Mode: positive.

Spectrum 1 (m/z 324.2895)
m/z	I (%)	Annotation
93.0697	5	C7H9+
97.0658	7
123.0797	4	C8H11O+
252.2694	13	C17H34N+ (C3H4O2 lost)
253.2674	4
264.2682	100	C18H34N+ (C2H4O2 lost)
265.2707	28
266.2784	6
282.2834	4
Identity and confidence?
Likely the lipid Cer 20:1;O2 (C20H39NO3, [M+H-H2O]+). It comes off at 7.1 min.

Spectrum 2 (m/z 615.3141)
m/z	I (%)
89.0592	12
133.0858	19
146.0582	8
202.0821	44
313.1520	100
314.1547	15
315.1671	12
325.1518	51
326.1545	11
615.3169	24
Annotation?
[M+Na]+ of C33H44N4O6; best candidate, uncertain: Urobilinogen, CCC1=C(C)C(Cc2[nH]c(Cc3[nH]c(CC4NC(=O)C(C)=C4CC)c(C)c3CCC(=O)O)c(CCC(=O)O)c2C)NC1=O. It comes off at 5.4 min.
Possible structures for C33H44N4O6 [M+Na]+ (probability): Urobilinogen, CCC1=C(C)C(Cc2[nH]c(Cc3[nH]c(CC4NC(=O)C(C)=C4CC)c(C)c3CCC(=O)O)c(CCC(=O)O)c2C)NC1=O, p=54%; CCC1=C(C)C(Cc2[nH]c(Cc3[nH]c(CC4NC(=O)C(CC)=C4C)c(C)c3CCC(=O)O)c(CCC(=O)O)c2C)NC1=O, p=16%; none of these, p=30%

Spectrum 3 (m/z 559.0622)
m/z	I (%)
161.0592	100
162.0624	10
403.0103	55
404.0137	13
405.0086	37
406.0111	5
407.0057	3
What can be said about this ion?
Likely formula C22H18Cl2F6N2O4 ([M+H]+, ion C22H19Cl2F6N2O4+). Class: Benzene and substituted derivatives. It comes off at 6.3 min.

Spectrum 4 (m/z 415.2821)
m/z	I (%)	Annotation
105.0698	23	C8H9+
119.0869	24
135.1173	23	C10H15+
147.1145	24
161.1312	23	C12H17+
201.1639	27	C15H21+
357.2777	27	C24H37O2+ (H3NaO2 lost)
397.3107	89
413.2665	34
415.2802	100	C24H40NaO4+ precursor
What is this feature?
The ion is C24H40NaO4+. Class: Steroids and steroid derivatives. It comes off at 6.2 min.

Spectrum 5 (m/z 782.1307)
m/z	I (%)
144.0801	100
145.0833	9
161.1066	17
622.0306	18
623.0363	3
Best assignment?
Fragments with one fitting formula: 161.1066 C10H13N2+, 144.0801 C10H10N+. No confident formula. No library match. It comes off at 1.6 min.

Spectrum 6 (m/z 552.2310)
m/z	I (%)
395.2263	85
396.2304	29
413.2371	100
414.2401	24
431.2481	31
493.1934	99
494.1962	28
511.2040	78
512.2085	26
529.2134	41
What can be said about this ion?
Candidate ion formulas, none certain: C28H39KN3O4S+ (score 0.39, explains 90%). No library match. It comes off at 5.3 min.

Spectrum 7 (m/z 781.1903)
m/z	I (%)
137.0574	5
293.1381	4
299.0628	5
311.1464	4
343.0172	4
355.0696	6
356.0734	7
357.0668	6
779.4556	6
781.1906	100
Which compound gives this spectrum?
Reads as siloxane background ion. A better scan would help confirm this. It comes off at 10.1 min.

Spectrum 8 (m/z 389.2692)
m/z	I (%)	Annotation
147.1163	46	C11H15+
159.1159	29	C12H15+
161.1322	46	C12H17+
199.1477	30	C15H19+
201.1621	33	C15H21+
215.1789	58	C16H23+
309.2568	70	C23H33+ (CH4O4 lost)
327.2679	84	C23H35O+ (CH2O3 lost)
337.2518	51
355.2627	100
Identity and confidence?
The ion is C24H37O4+. It comes off at 5.5 min.
Possible structures (probability): 3,12-Diketocholanic acid, CC(CCC(=O)O)C1CCC2C3CCC4CC(=O)CCC4(C)C3CC(=O)C12C as [M+H]+, p=6%; 3-alpha-7-beta-12-keto, CC(CCC(=O)O)C1CCC2C3C(O)CC4CC(O)CCC4(C)C3CC(=O)C12C as [M+H-H2O]+, p=5%; none of these, p=89%

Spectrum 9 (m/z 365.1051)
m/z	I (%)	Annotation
109.0277	6	C6H5O2+
126.0228	5
210.0516	5	C10H10O5+•
243.1698	11
347.0924	14	C12H20NaO10+ (H2O lost)
365.1043	100	C12H22NaO11+ precursor
Annotation?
Tentative composition C12H22NaO11+. It comes off at 0.3 min.
Possible structures for C12H22O11 [M+Na]+ (probability): Melibiose, O=CC(O)C(O)C(O)C(O)COC1OC(CO)C(O)C(O)C1O, p=27%; none of these, p=73%

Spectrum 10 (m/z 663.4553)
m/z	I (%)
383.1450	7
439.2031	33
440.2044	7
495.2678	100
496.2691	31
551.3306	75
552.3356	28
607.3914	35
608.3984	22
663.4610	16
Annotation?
Likely Tris(2,4-di-tert-butylphenyl)phosphate, CC(C)(C)c1ccc(OP(=O)(Oc2ccc(C(C)(C)C)cc2C(C)(C)C)Oc2ccc(C(C)(C)C)cc2C(C)(C)C)c(C(C)(C)C)c1 (C42H63O4P, [M+H]+). It comes off at 11.4 min.

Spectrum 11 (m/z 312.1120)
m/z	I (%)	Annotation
114.0650	12	C4H8N3O+
150.0770	100	C6H8N5+
151.0796	13
247.0026	4
265.0081	3
What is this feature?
Tentative composition C12H18N5O3S+. It comes off at 1.0 min.

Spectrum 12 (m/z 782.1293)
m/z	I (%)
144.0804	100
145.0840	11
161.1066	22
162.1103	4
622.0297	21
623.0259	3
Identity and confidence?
Fragments with one fitting formula: 161.1066 C10H13N2+, 144.0804 C10H10N+. No confident formula. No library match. It comes off at 1.5 min.

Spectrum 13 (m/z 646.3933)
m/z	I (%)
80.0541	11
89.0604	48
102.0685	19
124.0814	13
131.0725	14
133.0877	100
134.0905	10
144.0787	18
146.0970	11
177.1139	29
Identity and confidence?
Fragments with one fitting formula: 146.0970 C10H12N+, 89.0604 C4H9O2+. Possible markers: 89.0604 (polyethylene glycol unit). No confident formula. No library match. It comes off at 4.3 min.

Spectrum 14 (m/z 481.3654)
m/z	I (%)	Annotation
95.0847	19	C7H11+
135.1162	14	C10H15+
161.1326	15	C12H17+
163.1473	24	C12H19+
165.0898	37	C10H13O2+
175.1485	19	C13H19+
203.1766	19
215.1793	17	C16H23+
423.3613	21	C30H47O+ (H3NaO2 lost)
481.3648	100	C30H50NaO3+ precursor
What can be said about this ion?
Likely formula C30H50O3 ([M+Na]+, ion C30H50NaO3+). It comes off at 7.4 min.

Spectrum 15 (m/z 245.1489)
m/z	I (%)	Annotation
70.0649	18	C4H8N+
100.0751	10	C5H10NO+
112.0767	3
114.0544	23	C5H8NO2+
116.0694	5	C5H10NO2+
124.0763	4	C7H10NO+
140.0698	15	C7H10NO2+
156.9811	4
158.0795	8	C7H12NO3+ (C4H9NO lost)
245.1483	100	C11H21N2O4+ precursor
Identity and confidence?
Likely formula C11H21N2O4 ([M]+, ion C11H21N2O4+). It comes off at 0.3 min.
Possible structures for C11H21N2O4 [M]+ (probability): C[N+](C)(C)C(CO)C(=O)N1CCCC1C(=O)O (in silico), p=18%; none of these, p=82%

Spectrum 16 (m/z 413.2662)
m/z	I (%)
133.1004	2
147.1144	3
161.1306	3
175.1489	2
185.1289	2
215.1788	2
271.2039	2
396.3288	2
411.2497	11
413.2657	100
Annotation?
Tentative composition C24H38NaO4+. It comes off at 5.6 min.

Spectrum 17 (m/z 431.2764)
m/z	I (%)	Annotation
121.1013	5	C9H13+
135.1156	5	C10H15+
147.1160	6	C11H15+
173.1322	4	C13H17+
183.1149	4
385.2675	4	C23H38NaO3+ (CH2O2 lost)
413.2650	47	C24H38NaO4+ (H2O lost)
414.2697	15
429.2606	40
431.2750	100	C24H40NaO5+ precursor
What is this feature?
Tentatively cholic acid, CC(CCC(=O)O)C1CCC2C3C(O)CC4CC(O)CCC4(C)C3CC(O)C12C or a related isomer (C24H40O5, [M+Na]+). Class: Steroids and steroid derivatives. It comes off at 5.5 min.
Possible structures for C24H40O5 [M+Na]+ (probability): cholic acid, CC(CCC(=O)O)C1CCC2C3C(O)CC4CC(O)CCC4(C)C3CC(O)C12C, p=22%; 3a,7a,14a-(OH)3-5b-cholanic acid, CC(CCC(=O)O)C1CCC2(O)C3C(O)CC4CC(O)CCC4(C)C3CCC12C, p=13%; avicholic acid, CC(CCC(=O)O)C1C(O)CC2C3C(O)CC4CC(O)CCC4(C)C3CCC21C, p=9%; beta-Phocaecholate, CC(CC(O)C(=O)O)C1CCC2C3C(O)CC4CC(O)CCC4(C)C3CCC12C, p=9%; 3alpha,12alpha,16alpha-Trihydroxy-5beta-cholan-24-oic Acid, CC(CCC(=O)O)C1C(O)CC2C3CCC4CC(O)CCC4(C)C3CC(O)C21C, p=8%; none of these, p=39%

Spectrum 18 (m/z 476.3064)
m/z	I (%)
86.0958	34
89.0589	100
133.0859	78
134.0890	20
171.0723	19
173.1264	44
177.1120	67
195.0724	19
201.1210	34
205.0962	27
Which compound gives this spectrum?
Tentative composition C20H46NO11+. A better scan would help confirm this. It comes off at 3.3 min.

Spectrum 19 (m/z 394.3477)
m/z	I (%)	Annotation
80.9470	3
133.1042	2
134.0955	15	C9H12N+
137.0602	3
275.1272	2
322.2610	2
379.3199	2	C27H41N+•
394.3477	100	C28H44N+ precursor
Best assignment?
[M+H]+ of C28H43N; best candidate, uncertain: DODPA, CC(C)(C)CC(C)(C)c1ccc(Nc2ccc(C(C)(C)CC(C)(C)C)cc2)cc1. Class: Benzene and substituted derivatives. A better scan would help confirm this. It comes off at 10.0 min.
Possible structures for C28H43N [M+H]+ (probability): DODPA, CC(C)(C)CC(C)(C)c1ccc(Nc2ccc(C(C)(C)CC(C)(C)C)cc2)cc1, p=62%; CCCCCC(C)(C)c1ccc(Nc2ccc(C(C)(C)CCCCC)cc2)cc1, p=12%; CCC(C)(C)C(C)(C)c1ccc(Nc2ccc(C(C)(C)C(C)(C)CC)cc2)cc1, p=6%; CCCC(C)C(C)(C)c1ccc(Nc2ccc(C(C)(C)C(C)CCC)cc2)cc1, p=4%; none of these, p=16%

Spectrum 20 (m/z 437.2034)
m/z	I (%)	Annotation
116.0691	24
158.0880	5
159.1103	5
195.0757	100	C9H11N2O3+
196.0777	4
217.0817	4	C8H13N2O5+
223.0705	87	C10H11N2O4+
224.0741	13
225.0750	5
232.1439	4	C13H18N3O+
What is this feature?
Tentative composition C20H29N4O7+. It comes off at 2.7 min.

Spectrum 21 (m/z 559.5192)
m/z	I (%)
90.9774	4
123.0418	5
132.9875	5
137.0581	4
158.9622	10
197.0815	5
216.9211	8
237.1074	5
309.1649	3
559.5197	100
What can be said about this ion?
Reads as inorganic or metal-containing ion. It comes off at 11.4 min.

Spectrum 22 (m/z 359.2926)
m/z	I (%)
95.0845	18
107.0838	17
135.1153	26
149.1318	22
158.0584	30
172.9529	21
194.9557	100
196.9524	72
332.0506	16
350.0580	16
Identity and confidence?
Tentative composition C24H39O2+. A better scan would help confirm this. Much of the strong signal is not assigned to this ion. It comes off at 6.9 min.

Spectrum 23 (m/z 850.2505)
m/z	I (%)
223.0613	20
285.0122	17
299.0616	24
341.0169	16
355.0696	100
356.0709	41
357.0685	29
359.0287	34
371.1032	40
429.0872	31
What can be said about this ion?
Reads as siloxane background ion. It comes off at 10.5 min.

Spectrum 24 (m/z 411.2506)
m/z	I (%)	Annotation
107.0846	2	C8H11+
145.1010	2	C11H13+
146.1067	2
147.1177	2
197.1324	2	C15H17+
245.1515	2
309.2550	2
355.2619	4
395.2863	2
411.2506	100	C24H36NaO4+ precursor
Best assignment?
Likely formula C24H36O4 ([M+Na]+, ion C24H36NaO4+). A better scan would help confirm this. It comes off at 5.9 min.
Possible structures for C24H36O4 [M+Na]+ (probability): 7alpha-hydroxy-3-oxochol-4-en-24-oate, CC(CCC(=O)O)C1CCC2C3C(O)CC4=CC(=O)CCC4(C)C3CCC12C, p=15%; 3,12-Diketocholanic acid, CC(CCC(=O)O)C1CCC2C3CCC4CC(=O)CCC4(C)C3CC(=O)C12C, p=7%; 3beta-Hydroxy-11-oxo-5beta-chol-8-en-24-oic Acid, CC(CCC(=O)O)C1CCC2C3=C(C(=O)CC21C)C1(C)CCC(O)CC1CC3, p=5%; 3,6-Diketocholanic acid, CC(CCC(=O)O)C1CCC2C3CC(=O)C4CC(=O)CCC4(C)C3CCC12C, p=3%; none of these, p=70%

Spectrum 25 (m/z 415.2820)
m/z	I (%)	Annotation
135.1161	10	C10H15+
145.1003	9	C11H13+
147.1168	13	C11H15+
171.1174	9	C13H15+
213.1655	11
357.2802	18
395.2234	10
397.3083	33
413.2657	38
415.2817	100	C24H40NaO4+ precursor
What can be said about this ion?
The ion is C24H40NaO4+. Class: Steroids and steroid derivatives. It comes off at 6.2 min.

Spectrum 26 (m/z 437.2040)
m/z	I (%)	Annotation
70.0645	5	C4H8N+
86.0962	6	C5H12N+
116.0704	24	C5H10NO2+
130.0922	5
133.0766	5	C8H9N2+
195.0756	100	C9H11N2O3+
196.0784	9
223.0709	100	C10H11N2O4+
224.0732	20
294.1463	8
What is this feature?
Tentative composition C20H29N4O7+. It comes off at 2.8 min.

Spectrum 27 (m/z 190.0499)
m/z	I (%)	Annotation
84.9577	5
89.0386	7	C7H5+
116.0500	21	C8H6N+ (C2H2O3 lost)
144.0432	73	C9H6NO+ (CH2O2 lost)
162.0549	100	C9H8NO2+ (CO lost)
Identity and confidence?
Likely Kynurenic acid, O=C(O)c1cc(=O)c2ccccc2[nH]1 (C10H7NO3, [M+H]+). It comes off at 1.8 min.
Possible structures for C10H7NO3 [M+H]+ (probability): Kynurenic acid, O=C(O)c1cc(=O)c2ccccc2[nH]1, p=78%; 8-hydroxy-2-quinolinecarboxylic acid, O=C(O)c1ccc2cccc(O)c2n1, p=5%; none of these, p=17%

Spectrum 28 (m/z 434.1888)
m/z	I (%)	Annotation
127.0868	34	C6H11N2O+
169.0968	68	C8H13N2O2+
183.1122	14	C9H15N2O2+
201.0693	52
240.1726	13
323.1613	17
374.1693	11
392.1761	16	C15H30N5O3S2+ (C2H2O lost)
416.1795	21	C17H30N5O3S2+ (H2O lost)
434.1882	100	C17H32N5O4S2+ precursor
Which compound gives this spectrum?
Likely formula C17H31N5O4S2 ([M+H]+, ion C17H32N5O4S2+). A better scan would help confirm this. It comes off at 0.6 min.

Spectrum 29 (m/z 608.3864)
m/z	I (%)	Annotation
70.0640	23
86.0954	18
89.0605	46
90.0609	22
116.0692	23
133.0844	100	C6H13O3+
136.0736	27
177.1100	40
213.1250	29
215.1397	21
Annotation?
The ion is C26H58NO14+. A better scan would help confirm this. It comes off at 3.6 min.

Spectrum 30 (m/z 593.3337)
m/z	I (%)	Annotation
124.0749	8	C7H10NO+
180.1012	100	C10H14NO2+
181.1047	12
303.1702	49	C17H23N2O3+
304.1728	10
343.1647	12	C19H23N2O4+
344.1725	10	C22H22N3O+
345.1765	2
468.2487	8
469.2527	2
Annotation?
[M+H]+ of C33H44N4O6; best candidate, uncertain: Urobilinogen, CCC1=C(C)C(Cc2[nH]c(Cc3[nH]c(CC4NC(=O)C(C)=C4CC)c(C)c3CCC(=O)O)c(CCC(=O)O)c2C)NC1=O. It comes off at 5.4 min.
Possible structures for C33H44N4O6 [M+H]+ (probability): Urobilinogen, CCC1=C(C)C(Cc2[nH]c(Cc3[nH]c(CC4NC(=O)C(C)=C4CC)c(C)c3CCC(=O)O)c(CCC(=O)O)c2C)NC1=O, p=65%; CCC1=C(C)C(Cc2[nH]c(Cc3[nH]c(CC4NC(=O)C(CC)=C4C)c(C)c3CCC(=O)O)c(CCC(=O)O)c2C)NC1=O, p=6%; none of these, p=29%

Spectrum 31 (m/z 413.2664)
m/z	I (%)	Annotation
119.0857	8	C9H11+
131.0837	5
143.0850	8	C11H11+
147.1141	6
149.1339	5
159.1138	7
180.0998	7
185.1311	6	C14H17+
411.2508	20
413.2652	100	C24H38NaO4+ precursor
Which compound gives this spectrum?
Tentative composition C24H38NaO4+. It comes off at 5.5 min.
Possible structures for C24H38O4 [M+Na]+ (probability): CCC=CC=CC=CCCCCCCCCC1(C)CC2(C)OC(=O)CC2OO1, p=16%; C=CC(C)(CCC1C(=C)CCC2C(C)(C)C(OC(C)=O)CCC12C)OC(C)=O, p=7%; none of these, p=77%

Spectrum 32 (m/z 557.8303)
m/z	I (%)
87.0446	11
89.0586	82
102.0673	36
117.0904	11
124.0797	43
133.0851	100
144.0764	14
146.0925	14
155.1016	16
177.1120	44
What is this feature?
Fragments with one fitting formula: 89.0586 C4H9O2+, 87.0446 C4H7O2+. Possible markers: 89.0586 (polyethylene glycol unit). No confident formula. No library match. It comes off at 4.2 min.

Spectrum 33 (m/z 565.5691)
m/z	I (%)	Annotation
281.2949	17	C18H37N2+
282.2788	99	C18H36NO+
283.2819	20
299.3086	14
309.3286	19
310.3113	100	C20H40NO+
311.3128	21
327.3386	29
328.3426	8
565.5707	9	C36H73N2O2+ precursor
Which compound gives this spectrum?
Tentative composition C36H73N2O2+. This spectrum alone may not be enough to confirm it. It comes off at 9.9 min.
Possible structures for C36H72N2O2 [M+H]+ (probability): N-[2-(hexadecanoylamino)ethyl]octadecanamide, CCCCCCCCCCCCCCCCCC(=O)NCCNC(=O)CCCCCCCCCCCCCCC, p=10%; CCCCCCCCCCCCCCCC(=O)NCCN(CC)C(=O)CCCCCCCCCCCCCCC (in silico), p=4%; none of these, p=86%

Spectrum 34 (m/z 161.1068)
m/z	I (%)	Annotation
91.0542	14	C7H7+ (C3H6N2 lost)
115.0536	24	C9H7+ (CH6N2 lost)
117.0675	31
118.0704	5
127.0537	12
128.0495	8
143.0730	34	C10H9N+•
144.0807	100	C10H10N+ (NH3 lost)
145.0833	13
155.0568	5
Which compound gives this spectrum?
Likely Tryptamine, NCCc1c[nH]c2ccccc12 (C10H12N2, [M+H]+). It comes off at 1.5 min.
Possible structures for C10H12N2 [M+H]+ (probability): Tryptamine, NCCc1c[nH]c2ccccc12, p=83%; none of these, p=17%

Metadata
Sample origin: Acinonyx jubatus
MS platform: maXis
Study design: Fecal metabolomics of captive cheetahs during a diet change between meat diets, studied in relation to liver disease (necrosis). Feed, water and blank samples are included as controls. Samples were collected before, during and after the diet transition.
Sample metadata: health: unhealthy; treatment: original diet (Special Beef); method: C18 positive ESI maXis; material: feces
Study: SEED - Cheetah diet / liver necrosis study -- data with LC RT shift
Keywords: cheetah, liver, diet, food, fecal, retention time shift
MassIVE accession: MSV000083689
